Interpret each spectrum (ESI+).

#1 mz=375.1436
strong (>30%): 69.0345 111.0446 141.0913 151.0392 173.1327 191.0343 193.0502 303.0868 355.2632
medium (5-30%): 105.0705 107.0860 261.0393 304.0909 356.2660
C20H23O7+; most likely C20H22O7 as [M+H]+. No structure assigned. RT = 9.7 min

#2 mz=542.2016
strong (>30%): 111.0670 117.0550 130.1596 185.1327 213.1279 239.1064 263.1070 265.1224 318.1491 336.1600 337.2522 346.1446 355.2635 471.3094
Assigned ions: 318.1491 C21H20NO2+, 265.1224 C18H17O2+, 239.1064 C16H15O2+, 185.1327 C14H17+, 130.1596 C8H20N+, 117.0550 C5H9O3+. C28H32NO10+; most likely C28H31NO10 as [M+H]+. No structure assigned. RT = 9.6 min

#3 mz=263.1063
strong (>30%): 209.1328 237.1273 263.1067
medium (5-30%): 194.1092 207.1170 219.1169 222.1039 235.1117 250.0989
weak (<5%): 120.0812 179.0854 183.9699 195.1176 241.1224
Mass differences fit CO to 235.1117, CO2 to 219.1169. Ion formula probably C18H15O2+. May be an in-source fragment. Some main peaks are unassigned, so the spectrum may be mixed. RT = 9.6 min

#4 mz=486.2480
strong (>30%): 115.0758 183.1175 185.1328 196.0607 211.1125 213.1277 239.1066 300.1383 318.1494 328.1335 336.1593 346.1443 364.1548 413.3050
Ion formula probably C27H36NO7+. RT = 9.6 min

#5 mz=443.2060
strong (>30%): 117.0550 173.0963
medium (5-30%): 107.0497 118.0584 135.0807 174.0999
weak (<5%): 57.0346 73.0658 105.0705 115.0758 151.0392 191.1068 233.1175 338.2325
Ion formula probably C25H31O7+. RT = 9.6 min.
Ranked candidates: CC(=O)OCC(COc1ccc(C(C)(C)c2ccc(OCC3CO3)cc2)cc1)OC(C)=O as [M+H]+ 20%; CC(=O)OCC(O)COc1ccc(C(C)(C)c2ccc(OCC(O)COC(C)=O)cc2)cc1 as [M+H-H2O]+ 11%; CC(=O)OCC(O)COc1ccc(C(C)(C)c2ccc(OCC(CO)OC(C)=O)cc2)cc1 as [M+H-H2O]+ 8%; not listed 61%

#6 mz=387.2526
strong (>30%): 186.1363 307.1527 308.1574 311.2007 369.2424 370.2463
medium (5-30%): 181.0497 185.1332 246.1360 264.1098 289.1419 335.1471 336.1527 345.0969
Mass differences fit H2O to 369.2424. Assigned ions: 369.2424 C24H33O3+, 311.2007 C21H27O2+, 185.1332 C14H17+, 181.0497 C9H9O4+. The ion is C24H35O4+. RT = 9.7 min

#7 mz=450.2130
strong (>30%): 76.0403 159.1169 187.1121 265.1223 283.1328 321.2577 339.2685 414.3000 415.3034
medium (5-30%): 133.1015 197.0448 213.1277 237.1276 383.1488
Ion formula probably C23H32NO8+. A better scan would help confirm this. RT = 9.8 min

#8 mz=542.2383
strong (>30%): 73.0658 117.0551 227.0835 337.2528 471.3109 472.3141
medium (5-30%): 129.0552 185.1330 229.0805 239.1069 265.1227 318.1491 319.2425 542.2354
By mass alone: 129.0552 C6H9O3+, 117.0551 C5H9O3+, 73.0658 C4H9O+. RT = 9.8 min

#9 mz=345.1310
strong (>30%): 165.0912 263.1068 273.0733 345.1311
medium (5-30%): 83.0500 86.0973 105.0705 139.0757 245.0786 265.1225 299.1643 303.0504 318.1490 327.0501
By mass alone: 105.0705 C8H9+, 86.0973 C5H12N+, 83.0500 C5H7O+. Often a marker: 86.0973 (leucine or isoleucine immonium); isomers are possible. RT = 9.7 min

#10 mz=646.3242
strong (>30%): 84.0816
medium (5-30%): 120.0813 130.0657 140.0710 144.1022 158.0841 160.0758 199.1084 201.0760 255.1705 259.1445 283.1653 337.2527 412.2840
C35H44N5O7+; most likely C35H43N5O7 as [M+H]+. No structure assigned. RT = 9.8 min.
Ranked candidates for C35H43N5O7 [M+H]+: apicidin F, COn1cc(CC2N=C(O)C(CCCCCC(=O)O)N=C(O)C3CCCCN3C(=O)C(Cc3ccccc3)N=C2O)c2ccccc21 14%; not listed 86%

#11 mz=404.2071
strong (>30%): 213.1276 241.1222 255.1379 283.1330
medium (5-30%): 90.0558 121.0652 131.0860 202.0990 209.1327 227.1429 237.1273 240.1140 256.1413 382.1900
Peaks explained: 255.1379 C17H19O2+, 213.1276 C15H17O+. C22H30NO6+; most likely C22H29NO6 as [M+H]+. No structure assigned. RT = 9.7 min

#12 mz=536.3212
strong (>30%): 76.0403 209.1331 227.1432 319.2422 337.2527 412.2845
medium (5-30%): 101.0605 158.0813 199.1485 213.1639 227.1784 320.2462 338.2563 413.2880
By mass alone: 101.0605 C5H9O2+, 76.0403 C2H6NO2+. RT = 9.6 min

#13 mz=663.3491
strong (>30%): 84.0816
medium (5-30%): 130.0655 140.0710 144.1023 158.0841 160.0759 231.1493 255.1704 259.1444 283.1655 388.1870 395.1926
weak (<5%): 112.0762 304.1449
Ion formula probably C35H47N6O7+. RT = 9.6 min

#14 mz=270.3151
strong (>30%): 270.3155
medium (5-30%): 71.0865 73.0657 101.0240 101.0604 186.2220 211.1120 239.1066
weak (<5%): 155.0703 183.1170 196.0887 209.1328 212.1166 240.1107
The ion is C18H40N+. RT = 9.6 min

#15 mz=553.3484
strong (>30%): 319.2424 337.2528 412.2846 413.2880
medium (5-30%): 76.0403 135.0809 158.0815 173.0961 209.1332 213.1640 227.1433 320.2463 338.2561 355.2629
Main product ions: 412.2846 C26H38NO3+, 227.1433 C16H19O+. Ion formula probably C29H49N2O8+. RT = 9.7 min

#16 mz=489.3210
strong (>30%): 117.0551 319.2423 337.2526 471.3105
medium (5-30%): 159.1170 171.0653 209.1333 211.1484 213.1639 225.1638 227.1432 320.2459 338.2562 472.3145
Mass differences fit H2O to 471.3105. Fragments: 337.2526 C24H33O+, 117.0551 C5H9O3+. C29H45O6+; most likely C29H48O8 as [M+H-2H2O]+. No structure assigned. RT = 9.7 min

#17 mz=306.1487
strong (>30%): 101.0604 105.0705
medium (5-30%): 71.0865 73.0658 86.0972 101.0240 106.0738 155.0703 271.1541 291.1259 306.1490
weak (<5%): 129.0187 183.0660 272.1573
Fragment formulas: 105.0705 C8H9+, 101.0604 C5H9O2+, 73.0658 C4H9O+, 71.0865 C5H11+. Ion formula probably C20H20NO2+. RT = 9.7 min

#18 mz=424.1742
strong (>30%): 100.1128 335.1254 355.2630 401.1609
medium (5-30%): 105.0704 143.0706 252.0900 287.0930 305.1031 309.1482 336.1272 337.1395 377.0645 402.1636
By mass alone: 143.0706 C7H11O3+, 105.0704 C8H9+, 100.1128 C6H14N+. RT = 9.7 min

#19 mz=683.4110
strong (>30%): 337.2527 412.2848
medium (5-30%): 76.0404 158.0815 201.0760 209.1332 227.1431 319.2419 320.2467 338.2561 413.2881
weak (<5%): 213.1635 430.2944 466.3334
Ion formula probably C35H59N2O11+. Another ion of the same compound would help confirm this. RT = 9.7 min

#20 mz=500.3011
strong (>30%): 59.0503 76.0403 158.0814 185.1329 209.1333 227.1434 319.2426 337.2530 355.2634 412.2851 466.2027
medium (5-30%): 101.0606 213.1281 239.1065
Ranked ion formulas (unconfirmed): C29H42NO6+ (86% of fragment height). If C29H42NO6+: peaks explained: 412.2851 C26H38NO3+, 337.2530 C24H33O+, 319.2426 C24H31+, 227.1434 C16H19O+, 209.1333 C16H17+, 185.1329 C14H17+. RT = 9.8 min

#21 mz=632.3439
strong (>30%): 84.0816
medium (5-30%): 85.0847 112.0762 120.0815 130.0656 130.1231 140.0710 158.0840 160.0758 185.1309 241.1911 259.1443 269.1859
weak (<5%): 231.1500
Tentatively COn1cc(CC2NC(=O)C(CCCCCCO)NC(=O)C3CCCCN3C(=O)C(Cc3ccccc3)NC2=O)c2ccccc21 or a related isomer (C35H45N5O6, [M+H]+). Class: Carboxylic acids and derivatives. RT = 9.7 min.
Ranked candidates for C35H45N5O6 [M+H]+: COn1cc(CC2NC(=O)C(CCCCCCO)NC(=O)C3CCCCN3C(=O)C(Cc3ccccc3)NC2=O)c2ccccc21 26%; not listed 74%

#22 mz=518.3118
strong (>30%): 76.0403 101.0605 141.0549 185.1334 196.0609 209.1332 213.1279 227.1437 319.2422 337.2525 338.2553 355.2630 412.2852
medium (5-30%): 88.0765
Ranked ion formulas (unconfirmed): C29H44NO7+ (100% of fragment height). If C29H44NO7+: fragment formulas: 337.2525 C24H33O+, 196.0609 C9H10NO4+. RT = 9.7 min

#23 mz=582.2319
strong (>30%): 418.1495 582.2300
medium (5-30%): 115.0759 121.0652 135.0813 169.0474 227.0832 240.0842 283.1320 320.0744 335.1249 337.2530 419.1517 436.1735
By mass alone: 135.0813 C9H11O+, 121.0652 C8H9O+, 115.0759 C6H11O2+. Ranked ion formulas (unconfirmed): C29H37NNaO10+ (96% of fragment height). RT = 9.8 min

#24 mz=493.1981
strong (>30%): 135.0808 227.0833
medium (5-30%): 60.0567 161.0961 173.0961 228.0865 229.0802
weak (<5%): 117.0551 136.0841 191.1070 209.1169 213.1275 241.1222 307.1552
Fragment formulas: 227.0833 C12H16ClO2+, 209.1169 C12H17O3+, 191.1070 C12H15O2+, 173.0961 C12H13O+, 161.0961 C11H13O+, 135.0808 C9H11O+. Ion formula probably C26H34ClO7+. RT = 9.6 min

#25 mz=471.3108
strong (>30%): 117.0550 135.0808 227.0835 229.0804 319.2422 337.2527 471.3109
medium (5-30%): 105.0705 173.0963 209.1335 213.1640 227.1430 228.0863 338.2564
Ion formula probably C29H43O5+. RT = 9.7 min

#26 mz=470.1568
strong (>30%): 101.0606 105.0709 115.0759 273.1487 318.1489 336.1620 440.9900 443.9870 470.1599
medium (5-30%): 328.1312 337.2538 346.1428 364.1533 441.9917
By mass alone: 115.0759 C6H11O2+, 105.0709 C8H9+, 101.0606 C5H9O2+. RT = 9.6 min

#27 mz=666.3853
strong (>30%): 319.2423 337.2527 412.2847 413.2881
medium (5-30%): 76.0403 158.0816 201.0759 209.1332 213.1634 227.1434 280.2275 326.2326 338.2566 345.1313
C35H56NO11+; most likely C35H55NO11 as [M+H]+. No structure assigned. RT = 9.7 min

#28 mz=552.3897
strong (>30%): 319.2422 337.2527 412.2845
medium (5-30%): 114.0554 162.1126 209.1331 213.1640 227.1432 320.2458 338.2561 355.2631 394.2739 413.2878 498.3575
C31H54NO7+; most likely C31H53NO7 as [M+H]+. No structure assigned. RT = 9.7 min

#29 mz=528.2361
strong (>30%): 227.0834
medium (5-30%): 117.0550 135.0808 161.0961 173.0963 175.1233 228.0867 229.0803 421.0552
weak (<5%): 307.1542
Fragment formulas: 227.0834 C12H16ClO2+, 173.0963 C12H13O+, 135.0808 C9H11O+, 117.0550 C5H9O3+. Ion formula probably C26H39ClNO8+. Class: Benzene and substituted derivatives. RT = 9.6 min

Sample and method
Organism or sample type: Fusarium fujikuroi
Instrument: Q Exactive
Study design: Fusarium fujikuroi was grown in high- or low-nitrogen ICI medium, with or without conditioned medium from Ralstonia solanacearum GMI1000 or its ralsolamycin-deficient ΔrmyA mutant. The study asks how the bacterial lipopeptide ralsolamycin changes fungal secondary metabolite production.
Medium: low-nitrogen ICI medium (6 mM NH4NO3)
Material: culture extract
Treatment: unconditioned medium control
Data set: Fusarium
Tags: Co-Culture 10% ICI 100% ICI
